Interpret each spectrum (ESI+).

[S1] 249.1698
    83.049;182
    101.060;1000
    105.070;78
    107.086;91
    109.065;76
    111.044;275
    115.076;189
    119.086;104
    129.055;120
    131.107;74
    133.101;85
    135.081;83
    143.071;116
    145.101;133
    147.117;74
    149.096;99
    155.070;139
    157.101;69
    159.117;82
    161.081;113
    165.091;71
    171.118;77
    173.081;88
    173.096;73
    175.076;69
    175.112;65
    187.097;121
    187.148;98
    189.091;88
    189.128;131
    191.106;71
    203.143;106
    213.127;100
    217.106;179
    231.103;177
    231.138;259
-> Tentative composition C12H25O5+. (p = 0.51). RT 417 s.
Peak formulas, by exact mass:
- 187.097 C9H15O4+ (C3H10O lost)
- 165.091 C10H13O2+ (C2H12O3 lost)
- 161.081 C7H13O4+ (C5H12O lost)
- 159.117 C12H15+ (H10O5 lost)
- 149.096 C10H13O+
- 147.117 C11H15+
- 145.101 C11H13+
- 135.081 C9H11O+
- 133.101 C10H13+
- 131.107 C7H15O2+
- 129.055 C6H9O3+
- 119.086 C9H11+
- 115.076 C6H11O2+
- 111.044 C6H7O2+
- 109.065 C7H9O+
- 107.086 C8H11+
- 105.070 C8H9+
- 101.060 C5H9O2+
- 83.049 C5H7O+

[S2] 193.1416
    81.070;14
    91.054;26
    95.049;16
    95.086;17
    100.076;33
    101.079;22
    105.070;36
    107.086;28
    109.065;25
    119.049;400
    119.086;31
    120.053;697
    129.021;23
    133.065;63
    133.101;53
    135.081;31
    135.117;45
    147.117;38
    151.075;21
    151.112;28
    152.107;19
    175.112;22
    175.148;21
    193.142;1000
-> Ion formula C12H18NO+; adduct and structure open. The selected precursor is its M+1 isotope peak. RT 441 s.

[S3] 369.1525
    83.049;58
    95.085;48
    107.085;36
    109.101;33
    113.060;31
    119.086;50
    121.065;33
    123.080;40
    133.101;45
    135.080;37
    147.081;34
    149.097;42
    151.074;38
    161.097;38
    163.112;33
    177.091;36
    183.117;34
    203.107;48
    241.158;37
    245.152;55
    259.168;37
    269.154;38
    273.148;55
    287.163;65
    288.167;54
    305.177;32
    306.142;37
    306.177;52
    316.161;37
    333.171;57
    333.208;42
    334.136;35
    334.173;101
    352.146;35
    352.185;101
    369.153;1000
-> Tentative composition C16H26NaO8+. Another ion of the same compound would help confirm this. RT 405 s.

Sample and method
Source given for the study: environmental samples
MS platform: Q Exactive
Study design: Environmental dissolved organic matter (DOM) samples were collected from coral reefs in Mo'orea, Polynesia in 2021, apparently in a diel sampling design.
Setting: coral reef
Material: reef water dissolved organic matter
Data set: Moorea2021 Diel PearlJam Recharge
